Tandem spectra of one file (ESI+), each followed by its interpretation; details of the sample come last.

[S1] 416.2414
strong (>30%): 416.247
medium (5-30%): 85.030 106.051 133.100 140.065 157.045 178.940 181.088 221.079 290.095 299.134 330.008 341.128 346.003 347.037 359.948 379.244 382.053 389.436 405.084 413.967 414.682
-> Best ion formula, uncertain: C24H34NO5+. This scan alone may not settle the call. Eluted at 3.6 min.

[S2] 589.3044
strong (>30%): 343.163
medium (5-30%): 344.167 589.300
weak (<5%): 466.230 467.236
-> [M+H]+ of C33H40N4O6; best candidate, uncertain: C=CC1=C(C)C(CC2=NC(=Cc3[nH]c(CC4NC(=O)C(C)=C4CC)c(C)c3CCC(=O)O)C(CCC(=O)O)=C2C)NC1=O. Estimated probability 0.55. Eluted at 3.7 min.
Chance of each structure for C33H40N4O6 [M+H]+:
C=CC1=C(C)C(CC2=NC(=Cc3[nH]c(CC4NC(=O)C(C)=C4CC)c(C)c3CCC(=O)O)C(CCC(=O)O)=C2C)NC1=O: 55%
none of these: 45%

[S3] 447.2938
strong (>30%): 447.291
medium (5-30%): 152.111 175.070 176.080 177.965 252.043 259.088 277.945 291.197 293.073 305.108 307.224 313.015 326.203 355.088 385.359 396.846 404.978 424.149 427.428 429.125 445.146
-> Best ion formula, uncertain: C21H44NaO8+. This ion alone may not settle the call. Eluted at 3.9 min.

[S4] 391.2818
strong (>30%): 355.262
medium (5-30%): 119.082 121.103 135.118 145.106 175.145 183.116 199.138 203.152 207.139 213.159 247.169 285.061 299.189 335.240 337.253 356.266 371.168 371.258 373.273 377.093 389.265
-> Best ion formula, uncertain: C24H39O4+. Estimated probability 0.55. Eluted at 3.9 min.
Annotated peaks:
135.118 C10H15+
183.116 C14H15+
207.139 C13H19O2+ (C11H20O2 lost)
247.169 C16H23O2+ (C8H16O2 lost)
337.253 C24H33O+ (3 H2O lost)
355.262 C24H35O2+ (2 H2O lost)
373.273 C24H37O3+ (H2O lost)

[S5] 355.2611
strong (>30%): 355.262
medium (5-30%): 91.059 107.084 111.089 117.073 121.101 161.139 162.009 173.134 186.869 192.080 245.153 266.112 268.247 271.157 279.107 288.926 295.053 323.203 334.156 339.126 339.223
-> Best ion formula, uncertain: C24H35O2+. This scan alone may not settle the call. Eluted at 3.9 min.

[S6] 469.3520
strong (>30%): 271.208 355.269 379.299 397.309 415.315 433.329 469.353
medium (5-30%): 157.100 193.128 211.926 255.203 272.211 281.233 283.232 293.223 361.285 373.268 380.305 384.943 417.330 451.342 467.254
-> Ion formula C27H49O6+; adduct and structure open. This scan alone may not settle the call. Eluted at 4.0 min.

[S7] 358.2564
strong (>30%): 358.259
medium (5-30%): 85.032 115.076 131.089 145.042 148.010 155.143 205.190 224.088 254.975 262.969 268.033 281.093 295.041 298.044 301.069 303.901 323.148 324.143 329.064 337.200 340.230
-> Best ion formula, uncertain: C19H36NO5+. This scan alone may not settle the call. Much of the strong signal is not assigned to this ion. Eluted at 4.0 min.

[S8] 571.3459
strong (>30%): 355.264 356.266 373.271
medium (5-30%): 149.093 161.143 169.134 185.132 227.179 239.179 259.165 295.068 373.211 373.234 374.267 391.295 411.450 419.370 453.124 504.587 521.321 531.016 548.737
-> Ion formula C30H51O10+; adduct and structure open. This scan alone may not settle the call. Much of the strong signal is not assigned to this ion. Eluted at 4.1 min.

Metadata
Organism: Homo sapiens
MS platform: impact
Preparation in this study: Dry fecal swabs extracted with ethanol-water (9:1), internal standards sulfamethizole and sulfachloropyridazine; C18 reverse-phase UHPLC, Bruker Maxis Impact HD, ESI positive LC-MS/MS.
Extract: ethanol-water (9:1)
Method: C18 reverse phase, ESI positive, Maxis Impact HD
Time: day 24
Material: feces
Clinical group: healthy
Dataset: Malawi Legume Study
MassIVE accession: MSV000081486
